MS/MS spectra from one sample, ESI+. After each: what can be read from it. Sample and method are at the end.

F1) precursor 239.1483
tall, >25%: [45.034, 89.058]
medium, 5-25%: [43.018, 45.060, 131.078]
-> [M+H]+ of C10H22O6; best candidate, uncertain: pentaethylene glycol, OCCOCCOCCOCCOCCO. This scan alone may not settle the call. (p = 0.61). Retention time: 4624 s.
Fragment ions: 45.034 = C2H5O+ | 43.018 = C2H3O+
Chance of each structure for C10H22O6 [M+H]+: pentaethylene glycol, OCCOCCOCCOCCOCCO 61% | other 39%

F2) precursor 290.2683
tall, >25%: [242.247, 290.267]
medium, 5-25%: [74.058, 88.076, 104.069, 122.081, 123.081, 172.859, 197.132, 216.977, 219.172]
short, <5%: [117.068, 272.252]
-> Tentatively N,N-bis(2-hydroxyethyl)dodecan-1-amine oxide, CCCCCCCCCCCC[N+]([O-])(CCO)CCO or a related isomer (C16H35NO3, [M+H]+). Likely class: Organonitrogen compounds. This scan alone may not settle the call. (p = 0.63). Retention time: 4637 s.
Fragment ions: 290.267 = precursor | 242.247 = C15H32NO+ | 123.081 = C8H11O+ | 122.081 = C4H12NO3+ | 88.076 = C4H10NO+
Chance of each structure for C16H35NO3 [M+H]+: N,N-bis(2-hydroxyethyl)dodecan-1-amine oxide, CCCCCCCCCCCC[N+]([O-])(CCO)CCO 63% | other 37%

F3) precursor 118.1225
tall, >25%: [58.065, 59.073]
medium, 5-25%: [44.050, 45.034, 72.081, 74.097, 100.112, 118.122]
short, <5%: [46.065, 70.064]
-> Likely N,N-Diethylethanolamine, CCN(CC)CCO (C6H15NO, [M+H]+). Likely class: Organonitrogen compounds. (p = 0.80). Retention time: 4653 s.
Fragment ions: 118.122 = precursor | 100.112 = C6H14N+ | 74.097 = C4H12N+ | 72.081 = C4H10N+ | 58.065 = C3H8N+ | 45.034 = C2H5O+ | 44.050 = C2H6N+
Chance of each structure for C6H15NO [M+H]+: N,N-Diethylethanolamine, CCN(CC)CCO 80% | other 20%

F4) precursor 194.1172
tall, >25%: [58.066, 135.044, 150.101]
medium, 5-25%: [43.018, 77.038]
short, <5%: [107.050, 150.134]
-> [M]+ of C11H16NO2; best candidate, uncertain: (4-carboxyphenyl)methyl-trimethylazanium, C[N+](C)(C)Cc1ccc(C(=O)O)cc1. (p = 0.55). Retention time: 4653 s.
Fragment ions: 135.044 = C8H7O2+ | 77.038 = C6H5+ | 58.066 = C3H8N+ | 43.018 = C2H3O+
Chance of each structure for C11H16NO2 [M]+: (4-carboxyphenyl)methyl-trimethylazanium, C[N+](C)(C)Cc1ccc(C(=O)O)cc1 55% | (3-carboxyphenyl)methyl-trimethylazanium, C[N+](C)(C)Cc1cccc(C(=O)O)c1 6% | other 39%

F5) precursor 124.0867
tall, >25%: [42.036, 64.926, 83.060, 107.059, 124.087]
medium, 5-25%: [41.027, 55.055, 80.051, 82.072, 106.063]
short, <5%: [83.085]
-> Composition C6H10N3+; not identified further. This scan alone may not settle the call. Retention time: 4678 s.

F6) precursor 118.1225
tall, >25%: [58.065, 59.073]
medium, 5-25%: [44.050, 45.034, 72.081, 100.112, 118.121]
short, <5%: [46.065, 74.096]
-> Likely N,N-Diethylethanolamine, CCN(CC)CCO (C6H15NO, [M+H]+). Likely class: Organonitrogen compounds. (p = 0.80). Retention time: 4683 s.
Fragment ions: 100.112 = C6H14N+ | 72.081 = C4H10N+ | 58.065 = C3H8N+ | 46.065 = C2H8N+ | 45.034 = C2H5O+ | 44.050 = C2H6N+
Chance of each structure for C6H15NO [M+H]+: N,N-Diethylethanolamine, CCN(CC)CCO 80% | other 20%

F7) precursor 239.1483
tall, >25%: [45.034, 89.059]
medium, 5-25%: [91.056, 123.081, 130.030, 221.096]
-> Likely pentaethylene glycol, OCCOCCOCCOCCOCCO (C10H22O6, [M+H]+). Likely class: Organooxygen compounds. This scan alone may not settle the call. (p = 0.71). Retention time: 4686 s.
Fragment ions: 123.081 = C8H11O+ | 89.059 = C4H9O2+ from *CCOCCO | 45.034 = C2H5O+
Chance of each structure for C10H22O6 [M+H]+: pentaethylene glycol, OCCOCCOCCOCCOCCO 71% | other 29%

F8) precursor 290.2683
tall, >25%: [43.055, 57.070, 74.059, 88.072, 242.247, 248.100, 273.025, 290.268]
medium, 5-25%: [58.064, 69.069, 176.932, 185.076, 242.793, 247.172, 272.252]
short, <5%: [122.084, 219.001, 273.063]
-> Ion C16H36NO3+, likely [M+H]+ of C16H35NO3; structure open. (p = 0.85). Retention time: 4697 s.
Fragment ions: 290.268 = precursor | 242.247 = C15H32NO+ | 74.059 = C3H8NO+ | 69.069 = C5H9+ | 57.070 = C4H9+ | 43.055 = C3H7+

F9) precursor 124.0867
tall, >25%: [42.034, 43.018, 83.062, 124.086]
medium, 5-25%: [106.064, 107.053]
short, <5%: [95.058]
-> Composition C6H10N3+; not identified further. This scan alone may not settle the call. Retention time: 4711 s.

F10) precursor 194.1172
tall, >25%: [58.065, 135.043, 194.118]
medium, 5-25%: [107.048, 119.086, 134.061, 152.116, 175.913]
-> Composition C11H16NO2+; not identified further. This scan alone may not settle the call. Retention time: 4736 s.

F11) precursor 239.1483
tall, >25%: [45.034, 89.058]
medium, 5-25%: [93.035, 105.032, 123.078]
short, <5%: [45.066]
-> Ion formula probably C10H23O6+. (p = 0.54). Retention time: 4756 s.
Fragment ions: 93.035 = C6H5O+ | 45.034 = C2H5O+
Chance of each structure for C10H22O6 [M+H]+: pentaethylene glycol, OCCOCCOCCOCCOCCO 30% | other 70%

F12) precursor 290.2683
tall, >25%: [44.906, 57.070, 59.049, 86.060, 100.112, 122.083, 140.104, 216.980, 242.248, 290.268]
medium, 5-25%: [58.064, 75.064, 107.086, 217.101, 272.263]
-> Ion C16H36NO3+, likely [M+H]+ of C16H35NO3; structure open. (p = 0.85). Retention time: 4796 s.
Fragment ions: 290.268 = precursor | 242.248 = C15H32NO+ | 107.086 = C8H11+ | 100.112 = C6H14N+ | 86.060 = C4H8NO+ | 59.049 = C3H7O+ | 57.070 = C4H9+
Chance of each structure: hydroxyhexadecanoate, CCCCCCCCCCCCCCC(O)C(=O)O as [M+NH4]+ 13% | N,N-bis(2-hydroxyethyl)dodecan-1-amine oxide, CCCCCCCCCCCC[N+]([O-])(CCO)CCO as [M+H]+ 4% | other 83%

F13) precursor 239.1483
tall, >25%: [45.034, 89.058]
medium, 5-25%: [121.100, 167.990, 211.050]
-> Ion C10H23O6+, likely [M+H]+ of C10H22O6; structure open. This scan alone may not settle the call. (p = 0.92). Retention time: 4807 s.
Fragment ions: 45.034 = C2H5O+
Chance of each structure for C10H22O6 [M+H]+: pentaethylene glycol, OCCOCCOCCOCCOCCO 46% | other 54%

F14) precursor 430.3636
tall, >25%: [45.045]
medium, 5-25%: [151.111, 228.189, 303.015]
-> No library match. Candidate ion formulas, none certain: C23H48N3O4+ (score 0.10, explains 64%). Retention time: 4851 s.

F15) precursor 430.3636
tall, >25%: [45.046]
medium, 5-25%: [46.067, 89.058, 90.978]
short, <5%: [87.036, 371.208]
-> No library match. Candidate ion formulas, none certain: C23H48N3O4+ (score 0.21, explains 56%). Retention time: 4914 s.

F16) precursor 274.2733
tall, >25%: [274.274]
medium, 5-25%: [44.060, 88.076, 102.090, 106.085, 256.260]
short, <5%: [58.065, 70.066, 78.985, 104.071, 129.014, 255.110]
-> Tentatively Lauryldiethanolamine, CCCCCCCCCCCCN(CCO)CCO or a related isomer (C16H35NO2, [M+H]+). Retention time: 4916 s.

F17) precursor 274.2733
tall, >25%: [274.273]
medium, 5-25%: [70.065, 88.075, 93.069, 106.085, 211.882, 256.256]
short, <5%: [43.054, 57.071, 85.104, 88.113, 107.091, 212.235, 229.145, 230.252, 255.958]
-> Composition C16H36NO2+; not identified further. Retention time: 5012 s.

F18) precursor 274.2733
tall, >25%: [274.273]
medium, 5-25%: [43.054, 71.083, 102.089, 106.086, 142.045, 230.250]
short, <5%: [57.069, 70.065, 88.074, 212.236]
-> Composition C16H36NO2+; not identified further. Retention time: 5043 s.

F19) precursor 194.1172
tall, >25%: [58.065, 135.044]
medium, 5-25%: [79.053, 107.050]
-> [M]+ of C11H16NO2; best candidate, uncertain: (4-carboxyphenyl)methyl-trimethylazanium, C[N+](C)(C)Cc1ccc(C(=O)O)cc1. (p = 0.57). Retention time: 5057 s.
Fragment ions: 135.044 = C8H7O2+ | 107.050 = C7H7O+ | 58.065 = C3H8N+
Chance of each structure for C11H16NO2 [M]+: (4-carboxyphenyl)methyl-trimethylazanium, C[N+](C)(C)Cc1ccc(C(=O)O)cc1 57% | (3-carboxyphenyl)methyl-trimethylazanium, C[N+](C)(C)Cc1cccc(C(=O)O)c1 6% | other 37%

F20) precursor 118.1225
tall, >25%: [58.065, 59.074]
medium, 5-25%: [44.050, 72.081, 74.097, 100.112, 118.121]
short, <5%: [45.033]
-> Likely N,N-Diethylethanolamine, CCN(CC)CCO (C6H15NO, [M+H]+). (p = 0.80). Retention time: 5071 s.
Fragment ions: 118.121 = precursor | 100.112 = C6H14N+ | 74.097 = C4H12N+ | 72.081 = C4H10N+ | 58.065 = C3H8N+ | 44.050 = C2H6N+
Chance of each structure for C6H15NO [M+H]+: N,N-Diethylethanolamine, CCN(CC)CCO 80% | other 20%

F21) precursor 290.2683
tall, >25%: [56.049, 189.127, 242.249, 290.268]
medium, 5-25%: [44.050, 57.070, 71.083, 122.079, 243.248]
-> Ion C16H36NO3+, likely [M+H]+ of C16H35NO3; structure open. Likely class: Organonitrogen compounds. (p = 0.73). Retention time: 5077 s.
Fragment ions: 290.268 = precursor | 242.249 = C15H32NO+ | 57.070 = C4H9+ | 56.049 = C3H6N+ | 44.050 = C2H6N+
Chance of each structure for C16H35NO3 [M+H]+: N,N-bis(2-hydroxyethyl)dodecan-1-amine oxide, CCCCCCCCCCCC[N+]([O-])(CCO)CCO 37% | other 63%

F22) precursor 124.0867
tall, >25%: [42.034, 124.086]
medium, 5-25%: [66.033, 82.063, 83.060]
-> [M+H]+ of C6H9N3; best candidate, uncertain: 3,3'-Iminobispropanenitrile, N#CCCNCCC#N. Likely class: Organonitrogen compounds. (p = 0.63). Retention time: 5113 s.
Fragment ions: 124.086 = precursor | 83.060 = C4H7N2+ | 66.033 = C4H4N+ | 42.034 = C2H4N+
Chance of each structure for C6H9N3 [M+H]+: 3,3'-Iminobispropanenitrile, N#CCCNCCC#N 63% | 2-amino-4,6-dimethylpyrimidine, Cc1cc(C)nc(N)n1 9% | 2,5-dimethylpyrimidin-4-amine, Cc1ncc(C)c(N)n1 6% | other 22%

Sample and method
Source: Homo sapiens
Acquired on: 6545 Q-TOF LC/MS
Run details: dose: 20 uL injection
Data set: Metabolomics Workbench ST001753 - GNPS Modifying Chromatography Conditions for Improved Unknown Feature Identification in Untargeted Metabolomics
